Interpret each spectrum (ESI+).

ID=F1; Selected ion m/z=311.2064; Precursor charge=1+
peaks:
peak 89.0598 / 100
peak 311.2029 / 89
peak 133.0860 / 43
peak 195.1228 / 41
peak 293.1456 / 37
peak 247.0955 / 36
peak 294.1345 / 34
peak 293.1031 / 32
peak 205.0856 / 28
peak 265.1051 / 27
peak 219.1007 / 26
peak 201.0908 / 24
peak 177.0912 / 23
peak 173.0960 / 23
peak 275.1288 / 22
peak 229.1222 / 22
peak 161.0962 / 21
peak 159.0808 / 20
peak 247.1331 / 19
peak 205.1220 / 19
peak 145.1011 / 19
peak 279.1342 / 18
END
Fragments with one fitting formula: 133.0860 C6H13O3+, 89.0598 C4H9O2+. Possible markers: 133.0860 (polyethylene glycol unit), 89.0598 (polyethylene glycol unit). No formula scored well. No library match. Eluted at 241 s.

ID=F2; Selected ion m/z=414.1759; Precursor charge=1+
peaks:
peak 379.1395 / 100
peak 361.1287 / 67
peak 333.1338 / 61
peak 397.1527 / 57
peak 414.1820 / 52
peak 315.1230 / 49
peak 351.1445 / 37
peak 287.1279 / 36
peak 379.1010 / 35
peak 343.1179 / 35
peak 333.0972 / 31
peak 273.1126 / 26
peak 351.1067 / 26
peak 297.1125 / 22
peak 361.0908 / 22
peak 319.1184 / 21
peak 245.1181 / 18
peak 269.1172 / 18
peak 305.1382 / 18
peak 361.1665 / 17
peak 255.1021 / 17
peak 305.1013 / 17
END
Neutral losses: H2O + NH3 to 379.1395. Tentative formulas, best first: C19H28NO9+, score 0.85. The first would be C19H24O9 as [M+NH4]+. Under C19H28NO9+: peaks explained: 379.1395 C19H23O8+, 361.1287 C19H21O7+, 351.1445 C18H23O7+, 343.1179 C19H19O6+, 333.1338 C18H21O6+, 333.0972 C17H17O7+, 319.1184 C17H19O6+, 315.1230 C18H19O5+, 305.1382 C17H21O5+, 305.1013 C16H17O6+, 297.1125 C18H17O4+, 287.1279 C17H19O4+, 273.1126 C16H17O4+, 269.1172 C17H17O3+, 255.1021 C16H15O3+, 245.1181 C15H17O3+. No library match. Eluted at 243 s.

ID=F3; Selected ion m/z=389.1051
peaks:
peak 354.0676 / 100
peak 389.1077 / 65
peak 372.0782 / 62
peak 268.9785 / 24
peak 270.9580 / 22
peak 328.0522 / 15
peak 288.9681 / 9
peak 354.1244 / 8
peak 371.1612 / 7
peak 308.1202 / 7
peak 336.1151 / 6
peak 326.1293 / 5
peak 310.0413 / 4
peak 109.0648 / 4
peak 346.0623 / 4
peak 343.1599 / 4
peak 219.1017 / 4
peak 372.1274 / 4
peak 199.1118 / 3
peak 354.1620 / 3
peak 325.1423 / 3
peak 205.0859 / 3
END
Neutral losses: NH3 to 372.0782, H2O + NH3 to 354.0676. Tentative formulas, best first: C23H18ClN2O2+, score 0.72; C14H22N4O5PS+, score 0.11. The first would be C23H17ClN2O2 as [M+H]+. Under C23H18ClN2O2+: fragment formulas: 372.0782 C23H15ClNO2+, 354.0676 C23H13ClNO+, 328.0522 C21H11ClNO+. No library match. Eluted at 243 s.

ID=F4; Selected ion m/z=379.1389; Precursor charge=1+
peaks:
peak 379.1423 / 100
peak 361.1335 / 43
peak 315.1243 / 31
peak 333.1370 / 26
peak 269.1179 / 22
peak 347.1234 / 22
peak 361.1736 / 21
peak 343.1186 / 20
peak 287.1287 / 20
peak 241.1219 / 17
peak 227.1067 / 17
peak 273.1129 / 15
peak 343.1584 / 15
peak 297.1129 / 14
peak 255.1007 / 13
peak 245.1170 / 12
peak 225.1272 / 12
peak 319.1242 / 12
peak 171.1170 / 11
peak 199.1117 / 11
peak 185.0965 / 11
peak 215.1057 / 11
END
Neutral losses: 2 H2O to 343.1186. Fragments with one fitting formula: 171.1170 C13H15+. No formula scored well. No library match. Eluted at 244 s.

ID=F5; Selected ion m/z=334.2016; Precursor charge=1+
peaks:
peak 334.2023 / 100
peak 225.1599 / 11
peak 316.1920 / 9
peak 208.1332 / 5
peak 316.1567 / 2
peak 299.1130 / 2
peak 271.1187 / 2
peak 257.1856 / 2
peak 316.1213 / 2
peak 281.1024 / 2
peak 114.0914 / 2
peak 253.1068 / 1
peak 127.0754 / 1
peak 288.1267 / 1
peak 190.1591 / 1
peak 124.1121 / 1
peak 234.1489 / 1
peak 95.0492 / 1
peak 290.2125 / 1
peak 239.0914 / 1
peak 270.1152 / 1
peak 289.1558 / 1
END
Composition C19H28NO4+; not identified further. This scan alone may not settle the call. Eluted at 245 s.

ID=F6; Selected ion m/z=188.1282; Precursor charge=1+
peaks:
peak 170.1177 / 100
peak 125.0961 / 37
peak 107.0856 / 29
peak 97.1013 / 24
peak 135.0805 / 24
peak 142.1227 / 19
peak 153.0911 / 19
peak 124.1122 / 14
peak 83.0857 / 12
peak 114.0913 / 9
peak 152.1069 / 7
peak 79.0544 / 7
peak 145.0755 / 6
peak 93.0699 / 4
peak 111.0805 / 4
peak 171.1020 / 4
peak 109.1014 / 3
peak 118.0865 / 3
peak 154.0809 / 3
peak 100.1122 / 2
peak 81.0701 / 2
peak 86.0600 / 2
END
Tentatively 9-amino-9-oxononanoic acid, NC(=O)CCCCCCCC(=O)O (C9H17NO3, [M+H]+). Confidence 0.53. Eluted at 246 s.
Peak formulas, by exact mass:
  79.0544 C6H7+
  83.0857 C6H11+
  93.0699 C7H9+ (C2H9NO3 lost)
  97.1013 C7H13+ (C2H5NO3 lost)
  107.0856 C8H11+ (CH7NO3 lost)
  111.0805 C7H11O+ (C2H7NO2 lost)
  114.0913 C6H12NO+ (C3H6O2 lost)
  124.1122 C8H14N+ (CH2O2 + H2O lost)
  125.0961 C8H13O+ (CH5NO2 lost)
  135.0805 C9H11O+ (2 H2O + NH3 lost)
  142.1227 C8H16NO+ (CH2O2 lost)
  152.1069 C9H14NO+ (2 H2O lost)
  153.0911 C9H13O2+ (H2O + NH3 lost)
  170.1177 C9H16NO2+ (H2O lost)
  171.1020 C9H15O3+ (NH3 lost)
Structure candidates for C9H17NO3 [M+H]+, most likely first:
  9-amino-9-oxononanoic acid, NC(=O)CCCCCCCC(=O)O (53%)
  8-amino-7-oxononanoic acid, CC(N)C(=O)CCCCCC(=O)O (7%)
  8-amino-2-methyl-8-oxooctanoic acid, CC(CCCCCC(N)=O)C(=O)O (5%)
  other (35%)

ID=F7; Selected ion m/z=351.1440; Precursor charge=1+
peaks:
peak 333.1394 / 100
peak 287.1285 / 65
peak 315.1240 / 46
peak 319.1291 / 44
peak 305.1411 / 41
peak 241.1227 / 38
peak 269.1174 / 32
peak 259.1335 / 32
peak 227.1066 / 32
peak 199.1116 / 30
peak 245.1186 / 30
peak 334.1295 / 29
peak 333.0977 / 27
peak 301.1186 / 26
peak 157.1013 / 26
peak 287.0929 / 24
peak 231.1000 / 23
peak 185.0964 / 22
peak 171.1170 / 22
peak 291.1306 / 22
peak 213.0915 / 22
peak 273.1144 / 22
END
Neutral losses: 2 H2O to 315.1240, CH2O2 + H2O to 287.1285. Fragments with one fitting formula: 171.1170 C13H15+, 157.1013 C12H13+. No formula scored well. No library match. Eluted at 247 s.

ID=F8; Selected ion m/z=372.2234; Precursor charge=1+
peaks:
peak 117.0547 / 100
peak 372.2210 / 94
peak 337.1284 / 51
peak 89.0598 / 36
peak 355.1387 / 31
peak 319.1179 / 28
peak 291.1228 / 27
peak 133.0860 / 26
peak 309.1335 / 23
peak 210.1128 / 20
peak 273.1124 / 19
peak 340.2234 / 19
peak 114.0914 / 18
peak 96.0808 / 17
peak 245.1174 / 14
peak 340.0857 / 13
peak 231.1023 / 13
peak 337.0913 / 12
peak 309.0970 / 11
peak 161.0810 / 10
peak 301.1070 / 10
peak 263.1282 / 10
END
Ion C15H34NO9+, likely [M+NH4]+ of C15H30O9; structure open. Eluted at 247 s.

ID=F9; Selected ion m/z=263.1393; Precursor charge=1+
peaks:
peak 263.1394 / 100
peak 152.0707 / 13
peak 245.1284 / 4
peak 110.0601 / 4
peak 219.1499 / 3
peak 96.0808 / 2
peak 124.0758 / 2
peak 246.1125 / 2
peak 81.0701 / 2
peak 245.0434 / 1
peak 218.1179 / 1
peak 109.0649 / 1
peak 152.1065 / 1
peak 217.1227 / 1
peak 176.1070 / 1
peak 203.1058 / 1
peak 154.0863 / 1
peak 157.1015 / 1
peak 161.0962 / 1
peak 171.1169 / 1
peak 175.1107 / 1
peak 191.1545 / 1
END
Ion formula probably C14H19N2O3+. This scan alone may not settle the call. Confidence 0.80. Eluted at 249 s.
Peak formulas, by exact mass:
  81.0701 C6H9+
  96.0808 C6H10N+
  109.0649 C7H9O+
  110.0601 C6H8NO+
  124.0758 C7H10NO+
  152.0707 C8H10NO2+
  152.1065 C9H14NO+
  154.0863 C8H12NO2+
  157.1015 C12H13+
  161.0962 C11H13O+
  171.1169 C13H15+ (CH4N2O3 lost)
  176.1070 C11H14NO+ (C3H5NO2 lost)
  191.1545 C12H19N2+ (C2O3 lost)
  218.1179 C13H16NO2+ (CH3NO lost)
  219.1499 C13H19N2O+ (CO2 lost)
  245.1284 C14H17N2O2+ (H2O lost)
  246.1125 C14H16NO3+ (NH3 lost)
  263.1394 C14H19N2O3+ (precursor)

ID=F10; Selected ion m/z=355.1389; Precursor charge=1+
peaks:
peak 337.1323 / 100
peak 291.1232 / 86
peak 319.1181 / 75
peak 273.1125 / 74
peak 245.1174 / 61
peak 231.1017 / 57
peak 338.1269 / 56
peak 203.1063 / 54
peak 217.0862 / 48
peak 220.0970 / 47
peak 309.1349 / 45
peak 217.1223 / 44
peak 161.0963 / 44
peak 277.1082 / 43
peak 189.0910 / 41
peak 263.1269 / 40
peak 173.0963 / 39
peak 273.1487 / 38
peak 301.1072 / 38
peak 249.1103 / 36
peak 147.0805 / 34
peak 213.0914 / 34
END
Ion C17H23O8+, likely [M+H]+ of C17H22O8; structure open. Confidence 0.94. Eluted at 250 s.
Peak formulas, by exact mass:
  147.0805 C10H11O+
  161.0963 C11H13O+
  173.0963 C12H13O+
  189.0910 C12H13O2+
  203.1063 C13H15O2+
  213.0914 C14H13O2+
  217.0862 C13H13O3+
  217.1223 C14H17O2+
  231.1017 C14H15O3+
  245.1174 C15H17O3+
  273.1125 C16H17O4+ (CH6O4 lost)
  277.1082 C15H17O5+ (C2H6O3 lost)
  291.1232 C16H19O5+ (CH2O2 + H2O lost)
  301.1072 C17H17O5+ (3 H2O lost)
  319.1181 C17H19O6+ (2 H2O lost)

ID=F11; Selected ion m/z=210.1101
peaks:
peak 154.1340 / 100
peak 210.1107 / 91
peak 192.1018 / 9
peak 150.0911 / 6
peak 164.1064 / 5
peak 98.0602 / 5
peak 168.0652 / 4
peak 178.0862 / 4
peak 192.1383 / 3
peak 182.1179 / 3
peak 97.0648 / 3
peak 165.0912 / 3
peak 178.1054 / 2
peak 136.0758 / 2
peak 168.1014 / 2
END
Composition C9H17NNaO3+; not identified further. This ion alone may not settle the call. Eluted at 251 s.

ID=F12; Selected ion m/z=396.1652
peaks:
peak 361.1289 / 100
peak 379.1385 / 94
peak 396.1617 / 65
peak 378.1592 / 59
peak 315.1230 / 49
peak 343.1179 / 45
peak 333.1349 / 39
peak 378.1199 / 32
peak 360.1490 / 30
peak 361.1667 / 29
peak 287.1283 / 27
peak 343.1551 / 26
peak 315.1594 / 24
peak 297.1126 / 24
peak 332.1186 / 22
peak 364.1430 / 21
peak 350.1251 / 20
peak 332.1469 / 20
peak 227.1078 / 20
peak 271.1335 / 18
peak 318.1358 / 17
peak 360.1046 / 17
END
Neutral losses: NH3 to 379.1385, H2O + NH3 to 361.1289. No formula scored well. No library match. Eluted at 253 s.

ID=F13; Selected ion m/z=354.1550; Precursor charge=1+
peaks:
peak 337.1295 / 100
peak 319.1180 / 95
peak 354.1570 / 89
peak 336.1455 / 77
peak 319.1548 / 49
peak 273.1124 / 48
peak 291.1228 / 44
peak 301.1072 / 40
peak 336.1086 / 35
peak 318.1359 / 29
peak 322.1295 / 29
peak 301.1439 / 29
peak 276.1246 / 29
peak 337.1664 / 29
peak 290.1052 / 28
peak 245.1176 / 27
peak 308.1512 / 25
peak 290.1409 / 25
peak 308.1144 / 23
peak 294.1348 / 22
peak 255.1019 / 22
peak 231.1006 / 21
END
Composition C17H24NO7+; not identified further. Confidence 1.00. Eluted at 254 s.
Peak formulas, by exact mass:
  245.1176 C15H17O3+
  255.1019 C16H15O3+ (CH9NO4 lost)
  273.1124 C16H17O4+ (CH7NO3 lost)
  291.1228 C16H19O5+ (CH5NO2 lost)
  294.1348 C15H20NO5+ (C2H4O2 lost)
  301.1072 C17H17O5+ (2 H2O + NH3 lost)
  319.1180 C17H19O6+ (H2O + NH3 lost)
  322.1295 C16H20NO6+ (CH4O lost)
  354.1570 C17H24NO7+ (precursor)

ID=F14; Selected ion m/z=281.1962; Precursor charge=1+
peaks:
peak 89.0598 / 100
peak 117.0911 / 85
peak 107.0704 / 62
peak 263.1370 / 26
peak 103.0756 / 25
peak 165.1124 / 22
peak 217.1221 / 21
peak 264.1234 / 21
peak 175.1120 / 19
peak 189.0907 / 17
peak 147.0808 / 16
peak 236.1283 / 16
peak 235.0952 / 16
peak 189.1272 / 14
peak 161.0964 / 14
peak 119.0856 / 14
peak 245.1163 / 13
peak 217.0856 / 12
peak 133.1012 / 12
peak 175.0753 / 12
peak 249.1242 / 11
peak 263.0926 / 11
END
Fragments with one fitting formula: 165.1124 C7H17O4+, 117.0911 C6H13O2+, 107.0704 C4H11O3+, 103.0756 C5H11O2+, 89.0598 C4H9O2+. Possible markers: 89.0598 (polyethylene glycol unit). Tentative formulas, best first: C13H29O6+, score 0.40. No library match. Eluted at 255 s.

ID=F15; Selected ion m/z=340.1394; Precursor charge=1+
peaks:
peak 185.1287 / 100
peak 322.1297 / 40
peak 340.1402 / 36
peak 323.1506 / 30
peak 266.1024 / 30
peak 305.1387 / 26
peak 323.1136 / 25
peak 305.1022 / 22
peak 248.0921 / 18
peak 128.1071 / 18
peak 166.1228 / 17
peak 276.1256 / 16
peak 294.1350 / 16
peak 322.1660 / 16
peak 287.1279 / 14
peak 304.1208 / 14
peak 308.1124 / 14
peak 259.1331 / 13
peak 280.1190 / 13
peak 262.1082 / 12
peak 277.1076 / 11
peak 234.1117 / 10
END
Composition C16H22NO7+; not identified further. Eluted at 258 s.

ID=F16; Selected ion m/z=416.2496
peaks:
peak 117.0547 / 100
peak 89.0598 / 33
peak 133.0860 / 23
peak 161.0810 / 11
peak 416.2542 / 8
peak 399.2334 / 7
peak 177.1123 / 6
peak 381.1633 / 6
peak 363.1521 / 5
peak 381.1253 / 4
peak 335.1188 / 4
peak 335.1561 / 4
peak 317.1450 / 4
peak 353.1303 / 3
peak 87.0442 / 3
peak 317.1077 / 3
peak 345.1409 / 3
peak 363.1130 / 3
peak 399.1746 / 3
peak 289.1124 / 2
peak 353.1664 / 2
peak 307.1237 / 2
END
[M+NH4]+ of C17H34O10; a weak lead is COC(=O)COCCOCCOCCOCCOCCOCCOCCO or something close to it. Confidence 0.52. Eluted at 262 s.
Peak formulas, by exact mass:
  89.0598 C4H9O2+
  117.0547 C5H9O3+
  133.0860 C6H13O3+
  161.0810 C7H13O4+
  177.1123 C8H17O4+
  416.2542 C17H38NO10+ (precursor)
Structure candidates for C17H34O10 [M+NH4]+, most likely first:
  COC(=O)COCCOCCOCCOCCOCCOCCOCCO (38%)
  other (62%)

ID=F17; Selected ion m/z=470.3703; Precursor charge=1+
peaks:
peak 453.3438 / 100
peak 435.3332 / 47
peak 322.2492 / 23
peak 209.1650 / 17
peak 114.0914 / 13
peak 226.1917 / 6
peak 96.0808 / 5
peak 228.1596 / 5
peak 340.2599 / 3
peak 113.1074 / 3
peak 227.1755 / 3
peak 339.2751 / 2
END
Tentatively O=C1CCCCCNC(=O)CCCCCNC(=O)CCCCCNC(=O)CCCCCN1 (C24H44N4O4, [M+NH4]+). Likely class: Lactams. Confidence 0.63. Eluted at 266 s.
Peak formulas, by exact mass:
  96.0808 C6H10N+
  114.0914 C6H12NO+
  209.1650 C12H21N2O+
  226.1917 C12H24N3O+
  228.1596 C12H22NO3+
  322.2492 C18H32N3O2+
  435.3332 C24H43N4O3+ (H2O + NH3 lost)
  453.3438 C24H45N4O4+ (NH3 lost)
Structure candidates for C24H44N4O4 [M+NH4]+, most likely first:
  O=C1CCCCCNC(=O)CCCCCNC(=O)CCCCCNC(=O)CCCCCN1 (63%)
  other (37%)

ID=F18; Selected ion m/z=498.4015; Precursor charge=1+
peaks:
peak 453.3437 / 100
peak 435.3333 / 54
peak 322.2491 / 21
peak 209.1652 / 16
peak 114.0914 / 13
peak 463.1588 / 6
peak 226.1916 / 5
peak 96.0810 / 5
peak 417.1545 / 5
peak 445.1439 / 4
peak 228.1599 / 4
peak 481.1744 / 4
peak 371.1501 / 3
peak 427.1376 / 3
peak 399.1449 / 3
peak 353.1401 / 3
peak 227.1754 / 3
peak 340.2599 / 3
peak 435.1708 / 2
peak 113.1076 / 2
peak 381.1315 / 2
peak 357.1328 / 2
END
Neutral losses: C2H7N to 453.3437. Fragments with one fitting formula: 114.0914 C6H12NO+. No formula scored well. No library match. Eluted at 267 s.

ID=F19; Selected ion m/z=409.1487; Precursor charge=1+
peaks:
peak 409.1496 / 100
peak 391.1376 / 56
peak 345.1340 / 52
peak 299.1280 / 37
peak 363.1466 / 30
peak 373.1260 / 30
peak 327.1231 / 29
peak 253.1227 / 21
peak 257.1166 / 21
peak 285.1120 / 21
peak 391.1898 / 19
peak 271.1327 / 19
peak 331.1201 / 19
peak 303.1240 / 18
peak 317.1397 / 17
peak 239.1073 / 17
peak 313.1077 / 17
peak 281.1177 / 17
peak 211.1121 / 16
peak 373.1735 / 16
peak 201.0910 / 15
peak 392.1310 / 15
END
Composition C20H25O9+; not identified further. Confidence 1.00. Eluted at 269 s.
Peak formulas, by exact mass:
  201.0910 C13H13O2+
  211.1121 C15H15O+
  239.1073 C16H15O2+
  253.1227 C17H17O2+
  257.1166 C16H17O3+
  271.1327 C17H19O3+
  281.1177 C18H17O3+
  285.1120 C17H17O4+
  299.1280 C18H19O4+
  313.1077 C18H17O5+ (C2H8O4 lost)
  327.1231 C19H19O5+ (CH6O4 lost)
  345.1340 C19H21O6+ (CH2O2 + H2O lost)
  409.1496 C20H25O9+ (precursor)

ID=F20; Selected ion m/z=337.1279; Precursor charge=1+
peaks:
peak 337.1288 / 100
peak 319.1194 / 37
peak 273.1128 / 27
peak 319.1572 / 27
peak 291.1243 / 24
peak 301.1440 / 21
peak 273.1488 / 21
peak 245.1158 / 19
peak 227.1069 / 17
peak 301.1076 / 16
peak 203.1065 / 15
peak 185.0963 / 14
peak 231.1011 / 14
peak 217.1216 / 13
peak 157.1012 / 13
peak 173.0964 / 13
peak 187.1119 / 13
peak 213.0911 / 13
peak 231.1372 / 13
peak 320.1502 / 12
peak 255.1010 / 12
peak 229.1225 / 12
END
Composition C17H21O7+; not identified further. Confidence 0.99. Eluted at 270 s.
Peak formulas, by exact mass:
  157.1012 C12H13+
  173.0964 C12H13O+
  185.0963 C13H13O+
  187.1119 C13H15O+
  203.1065 C13H15O2+
  213.0911 C14H13O2+
  217.1216 C14H17O2+
  227.1069 C15H15O2+
  229.1225 C15H17O2+
  231.1011 C14H15O3+
  231.1372 C15H19O2+
  255.1010 C16H15O3+ (CH6O4 lost)
  273.1128 C16H17O4+ (CH2O2 + H2O lost)
  301.1076 C17H17O5+ (2 H2O lost)
  337.1288 C17H21O7+ (precursor)

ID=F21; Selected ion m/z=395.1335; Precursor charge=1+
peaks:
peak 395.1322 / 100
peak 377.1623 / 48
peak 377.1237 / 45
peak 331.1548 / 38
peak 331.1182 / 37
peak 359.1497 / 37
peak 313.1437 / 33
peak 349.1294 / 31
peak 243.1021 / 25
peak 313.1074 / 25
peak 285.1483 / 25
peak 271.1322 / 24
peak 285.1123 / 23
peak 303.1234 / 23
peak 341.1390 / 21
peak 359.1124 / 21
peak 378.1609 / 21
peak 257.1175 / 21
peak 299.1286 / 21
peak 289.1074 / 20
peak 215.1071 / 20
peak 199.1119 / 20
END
Ion C19H23O9+, likely [M+H]+ of C19H22O9; structure open. Confidence 0.92. Eluted at 272 s.
Peak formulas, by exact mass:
  199.1119 C14H15O+
  215.1071 C14H15O2+
  243.1021 C15H15O3+
  257.1175 C16H17O3+
  271.1322 C17H19O3+
  285.1123 C17H17O4+
  289.1074 C16H17O5+
  299.1286 C18H19O4+ (CH4O5 lost)
  303.1234 C17H19O5+ (C2H4O4 lost)
  313.1074 C18H17O5+ (CH6O4 lost)
  331.1182 C18H19O6+ (CH2O2 + H2O lost)
  349.1294 C18H21O7+ (CH2O2 lost)
  359.1124 C19H19O7+ (2 H2O lost)
  377.1237 C19H21O8+ (H2O lost)
  395.1322 C19H23O9+ (precursor)

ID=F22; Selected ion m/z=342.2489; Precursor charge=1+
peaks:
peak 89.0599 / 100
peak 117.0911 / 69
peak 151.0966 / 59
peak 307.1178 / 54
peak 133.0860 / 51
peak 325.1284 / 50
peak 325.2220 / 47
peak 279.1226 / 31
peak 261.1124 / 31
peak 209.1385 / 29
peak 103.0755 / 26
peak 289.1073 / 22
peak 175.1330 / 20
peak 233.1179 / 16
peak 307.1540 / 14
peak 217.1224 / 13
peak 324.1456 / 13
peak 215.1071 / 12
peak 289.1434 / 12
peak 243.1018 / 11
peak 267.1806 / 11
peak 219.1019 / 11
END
Ion formula probably C15H36NO7+. Confidence 0.56. Eluted at 273 s.
Peak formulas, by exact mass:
  89.0599 C4H9O2+
  103.0755 C5H11O2+
  117.0911 C6H13O2+
  133.0860 C6H13O3+
  151.0966 C6H15O4+
  175.1330 C9H19O3+
  209.1385 C9H21O5+
  267.1806 C12H27O6+ (C3H9NO lost)
  325.2220 C15H33O7+ (NH3 lost)

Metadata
Source given for the study: environmental samples
Acquired on: Q Exactive
Sample metadata: extract: PPL solid-phase extraction, methanol eluate; material: seawater dissolved organic matter extract
Data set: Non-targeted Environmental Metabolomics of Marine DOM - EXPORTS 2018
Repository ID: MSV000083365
